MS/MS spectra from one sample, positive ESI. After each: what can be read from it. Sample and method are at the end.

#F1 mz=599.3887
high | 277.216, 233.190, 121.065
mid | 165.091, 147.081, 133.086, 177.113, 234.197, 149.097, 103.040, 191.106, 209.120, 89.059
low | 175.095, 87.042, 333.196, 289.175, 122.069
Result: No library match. No formula scored well. Low-mass fragments fit 103.040 C4H7O3+, 89.059 C4H9O2+. Elutes at 9.2 min.

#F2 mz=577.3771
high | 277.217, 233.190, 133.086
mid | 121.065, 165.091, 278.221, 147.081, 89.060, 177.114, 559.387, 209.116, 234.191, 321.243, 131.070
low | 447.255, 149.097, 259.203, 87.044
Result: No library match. No formula scored well. Low-mass fragments fit 89.060 C4H9O2+, 87.044 C4H7O2+. Possible markers: 89.060 (polyethylene glycol unit). Elutes at 9.2 min.

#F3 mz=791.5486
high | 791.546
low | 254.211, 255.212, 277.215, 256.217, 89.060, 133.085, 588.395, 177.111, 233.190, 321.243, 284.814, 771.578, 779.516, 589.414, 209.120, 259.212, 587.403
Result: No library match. No formula scored well. Low-mass fragments fit 89.060 C4H9O2+. Possible markers: 89.060 (polyethylene glycol unit). Elutes at 9.3 min.

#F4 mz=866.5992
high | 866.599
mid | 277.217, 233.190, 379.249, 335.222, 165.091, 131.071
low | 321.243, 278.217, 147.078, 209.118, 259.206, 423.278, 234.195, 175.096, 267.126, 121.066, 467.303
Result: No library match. No formula scored well. Low-mass fragments fit 121.066 C8H9O+. Elutes at 9.4 min.

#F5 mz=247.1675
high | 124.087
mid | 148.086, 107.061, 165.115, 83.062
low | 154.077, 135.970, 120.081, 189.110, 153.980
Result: Tentative composition C12H19N6+. Confidence 0.74. Elutes at 9.7 min.
Fragment ions: m/z 107.061 C6H7N2+ | m/z 120.081 C8H10N+ | m/z 124.087 C6H10N3+ | m/z 148.086 C8H10N3+ | m/z 165.115 C8H13N4+

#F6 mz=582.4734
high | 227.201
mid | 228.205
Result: Tentative composition C34H64NO6+. Confidence 0.52. Elutes at 9.9 min.
Fragment ions: m/z 227.201 C14H27O2+

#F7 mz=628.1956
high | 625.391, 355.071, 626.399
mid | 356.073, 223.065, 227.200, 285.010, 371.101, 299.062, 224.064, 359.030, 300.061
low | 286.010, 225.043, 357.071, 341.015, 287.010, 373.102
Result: Reads as siloxane background ion. This scan alone may not settle the call. Confidence 0.93. Elutes at 10.0 min.

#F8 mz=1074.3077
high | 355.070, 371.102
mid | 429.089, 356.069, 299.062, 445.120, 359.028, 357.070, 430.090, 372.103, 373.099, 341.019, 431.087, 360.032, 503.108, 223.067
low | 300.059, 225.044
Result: Reads as siloxane background ion. Confidence 0.95. Elutes at 10.1 min.

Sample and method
MS platform: maXis
Run type: blank
Method: C18 RP-UHPLC, Bruker maXis Impact
Title: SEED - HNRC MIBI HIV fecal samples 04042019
